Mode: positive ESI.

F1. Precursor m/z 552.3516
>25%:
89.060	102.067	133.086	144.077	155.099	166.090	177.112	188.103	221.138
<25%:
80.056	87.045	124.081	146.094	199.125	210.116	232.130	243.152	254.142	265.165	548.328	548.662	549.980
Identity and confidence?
By mass alone: 89.060 C4H9O2+, 87.045 C4H7O2+. No confident formula. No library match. tR 13.9 min.

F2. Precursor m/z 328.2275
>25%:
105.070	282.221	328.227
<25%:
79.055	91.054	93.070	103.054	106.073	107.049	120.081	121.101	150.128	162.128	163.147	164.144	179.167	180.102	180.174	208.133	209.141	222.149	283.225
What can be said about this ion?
Likely formula C21H29NO2 ([M+H]+, ion C21H30NO2+). (p = 0.89). tR 13.9 min.
Peak assignments: m/z 79.055 C6H7+; m/z 91.054 C7H7+; m/z 93.070 C7H9+; m/z 103.054 C8H7+; m/z 105.070 C8H9+; m/z 107.049 C7H7O+; m/z 121.101 C9H13+; m/z 150.128 C10H16N+; m/z 162.128 C11H16N+; m/z 163.147 C12H19+; m/z 164.144 C11H18N+; m/z 180.102 C10H14NO2+; m/z 180.174 C12H22N+; m/z 208.133 C12H18NO2+; m/z 222.149 C13H20NO2+; m/z 282.221 C20H28N+; m/z 328.227 C21H30NO2+ (precursor)

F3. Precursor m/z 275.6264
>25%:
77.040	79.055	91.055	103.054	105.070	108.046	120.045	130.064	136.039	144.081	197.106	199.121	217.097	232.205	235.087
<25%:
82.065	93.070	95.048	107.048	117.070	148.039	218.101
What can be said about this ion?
No confident formula. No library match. tR 13.8 min.

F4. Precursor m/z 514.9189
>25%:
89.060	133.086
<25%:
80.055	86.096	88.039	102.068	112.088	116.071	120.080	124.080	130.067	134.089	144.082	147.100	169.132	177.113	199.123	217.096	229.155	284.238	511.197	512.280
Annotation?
By mass alone: 116.071 C5H10NO2+, 89.060 C4H9O2+, 88.039 C3H6NO2+, 86.096 C5H12N+. No confident formula. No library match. tR 13.8 min.

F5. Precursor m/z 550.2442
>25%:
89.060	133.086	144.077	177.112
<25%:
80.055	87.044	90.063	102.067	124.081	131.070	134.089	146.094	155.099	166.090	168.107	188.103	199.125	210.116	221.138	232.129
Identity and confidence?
By mass alone: 89.060 C4H9O2+, 87.044 C4H7O2+. No confident formula. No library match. tR 13.8 min.

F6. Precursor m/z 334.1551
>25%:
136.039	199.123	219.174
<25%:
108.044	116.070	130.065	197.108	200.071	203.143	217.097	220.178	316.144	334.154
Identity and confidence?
By mass alone: 116.070 C5H10NO2+. Ranked ion formulas (unconfirmed): C19H25ClNO2+ (score 0.10, explains 89%). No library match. tR 13.8 min.

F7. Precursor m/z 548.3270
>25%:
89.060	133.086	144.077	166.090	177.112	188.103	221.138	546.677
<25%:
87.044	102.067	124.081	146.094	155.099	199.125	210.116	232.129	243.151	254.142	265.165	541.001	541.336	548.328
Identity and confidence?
By mass alone: 89.060 C4H9O2+, 87.044 C4H7O2+. No confident formula. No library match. tR 13.9 min.

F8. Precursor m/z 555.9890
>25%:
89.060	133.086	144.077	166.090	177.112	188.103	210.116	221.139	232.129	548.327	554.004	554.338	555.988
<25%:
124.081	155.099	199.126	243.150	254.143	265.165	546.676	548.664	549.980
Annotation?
By mass alone: 89.060 C4H9O2+. No confident formula. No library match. tR 13.9 min.

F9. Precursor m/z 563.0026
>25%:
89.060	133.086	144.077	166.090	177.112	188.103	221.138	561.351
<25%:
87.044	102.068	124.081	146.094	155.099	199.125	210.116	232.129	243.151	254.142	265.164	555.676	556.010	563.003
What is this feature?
By mass alone: 89.060 C4H9O2+, 87.044 C4H7O2+. No confident formula. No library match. tR 14.0 min.

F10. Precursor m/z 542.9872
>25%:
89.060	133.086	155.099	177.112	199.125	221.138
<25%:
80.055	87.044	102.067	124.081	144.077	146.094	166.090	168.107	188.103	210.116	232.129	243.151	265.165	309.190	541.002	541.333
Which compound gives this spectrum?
By mass alone: 89.060 C4H9O2+, 87.044 C4H7O2+. No confident formula. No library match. tR 13.9 min.

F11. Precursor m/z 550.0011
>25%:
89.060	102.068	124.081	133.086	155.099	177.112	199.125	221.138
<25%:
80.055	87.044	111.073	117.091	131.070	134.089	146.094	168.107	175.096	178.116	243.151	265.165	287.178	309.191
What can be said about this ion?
By mass alone: 89.060 C4H9O2+, 87.044 C4H7O2+. No confident formula. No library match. tR 14.0 min.

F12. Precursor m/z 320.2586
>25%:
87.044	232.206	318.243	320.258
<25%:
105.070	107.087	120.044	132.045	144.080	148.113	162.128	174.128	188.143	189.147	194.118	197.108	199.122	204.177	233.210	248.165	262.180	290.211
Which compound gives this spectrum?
Ion formula probably C20H34NO2+. (p = 0.70). tR 13.8 min.
Peak assignments: m/z 87.044 C4H7O2+; m/z 105.070 C8H9+; m/z 107.087 C8H11+; m/z 120.044 C7H6NO+; m/z 132.045 C8H6NO+; m/z 148.113 C10H14N+; m/z 162.128 C11H16N+; m/z 174.128 C12H16N+; m/z 188.143 C13H18N+; m/z 194.118 C11H16NO2+; m/z 232.206 C16H26N+; m/z 248.165 C15H22NO2+; m/z 262.180 C16H24NO2+; m/z 290.211 C18H28NO2+; m/z 320.258 C20H34NO2+ (precursor)

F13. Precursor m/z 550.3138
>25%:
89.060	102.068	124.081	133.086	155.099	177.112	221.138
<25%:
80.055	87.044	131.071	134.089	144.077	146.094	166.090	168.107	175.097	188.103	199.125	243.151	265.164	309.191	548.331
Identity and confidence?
By mass alone: 89.060 C4H9O2+, 87.044 C4H7O2+. No confident formula. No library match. tR 13.9 min.

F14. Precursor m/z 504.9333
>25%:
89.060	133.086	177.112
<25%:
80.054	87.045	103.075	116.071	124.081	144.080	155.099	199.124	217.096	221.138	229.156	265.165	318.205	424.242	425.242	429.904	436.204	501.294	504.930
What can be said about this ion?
By mass alone: 116.071 C5H10NO2+, 89.060 C4H9O2+, 87.045 C4H7O2+. No confident formula. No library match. tR 13.8 min.

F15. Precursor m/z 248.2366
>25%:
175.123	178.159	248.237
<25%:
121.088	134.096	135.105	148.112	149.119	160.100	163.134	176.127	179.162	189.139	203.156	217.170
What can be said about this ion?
Ion formula probably C17H30N+. (p = 0.80). tR 13.8 min.
Peak assignments: m/z 148.112 C10H14N+; m/z 178.159 C12H20N+; m/z 248.237 C17H30N+ (precursor)

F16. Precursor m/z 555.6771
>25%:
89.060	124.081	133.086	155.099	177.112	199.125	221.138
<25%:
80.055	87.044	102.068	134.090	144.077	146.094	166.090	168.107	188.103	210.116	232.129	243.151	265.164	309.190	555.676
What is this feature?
By mass alone: 89.060 C4H9O2+, 87.044 C4H7O2+. No confident formula. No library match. tR 14.0 min.

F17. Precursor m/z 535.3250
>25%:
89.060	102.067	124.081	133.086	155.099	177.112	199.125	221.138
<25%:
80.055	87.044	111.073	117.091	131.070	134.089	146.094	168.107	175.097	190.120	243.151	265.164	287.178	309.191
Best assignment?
By mass alone: 89.060 C4H9O2+, 87.044 C4H7O2+. No confident formula. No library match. tR 13.9 min.

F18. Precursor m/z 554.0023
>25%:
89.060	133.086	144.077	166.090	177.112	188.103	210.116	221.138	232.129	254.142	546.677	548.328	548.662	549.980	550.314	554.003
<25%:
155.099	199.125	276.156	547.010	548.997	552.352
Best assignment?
By mass alone: 89.060 C4H9O2+. No confident formula. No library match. tR 13.9 min.

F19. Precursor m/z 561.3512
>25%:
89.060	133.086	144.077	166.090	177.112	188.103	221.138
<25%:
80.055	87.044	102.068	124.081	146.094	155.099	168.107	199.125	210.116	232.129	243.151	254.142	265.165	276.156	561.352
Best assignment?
By mass alone: 89.060 C4H9O2+, 87.044 C4H7O2+. No confident formula. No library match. tR 14.0 min.

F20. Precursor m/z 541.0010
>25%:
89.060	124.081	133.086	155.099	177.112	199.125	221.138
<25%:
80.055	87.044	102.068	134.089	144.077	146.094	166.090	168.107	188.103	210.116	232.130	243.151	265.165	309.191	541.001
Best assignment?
By mass alone: 89.060 C4H9O2+, 87.044 C4H7O2+. No confident formula. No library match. tR 13.9 min.

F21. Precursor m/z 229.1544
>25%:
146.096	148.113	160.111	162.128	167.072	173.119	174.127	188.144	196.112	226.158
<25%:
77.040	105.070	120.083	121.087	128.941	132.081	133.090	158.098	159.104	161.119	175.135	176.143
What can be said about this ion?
By mass alone: 162.128 C11H16N+. No confident formula. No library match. tR 13.9 min.

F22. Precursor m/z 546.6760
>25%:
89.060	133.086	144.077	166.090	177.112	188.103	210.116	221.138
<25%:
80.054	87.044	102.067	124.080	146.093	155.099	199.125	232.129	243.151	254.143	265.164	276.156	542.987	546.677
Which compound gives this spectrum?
By mass alone: 89.060 C4H9O2+, 87.044 C4H7O2+. No confident formula. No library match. tR 13.9 min.

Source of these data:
Organism: Xenorhabdus eapokensis
Instrument: impact
Study design: Crude butanol extract of Xenorhabdus eapokensis grown with Amberlite XAD-16 resin, screened by LC-MS/MS for tilivalline and analogs. The single run is analysed in a GNPS molecular network.
Method: UPLC-ESI-qTOF Impact II, positive mode
Material: bacterial culture extract
Extract: n-butanol extract of XAD-16 resin
Title: Xenorhabdus eapokensis
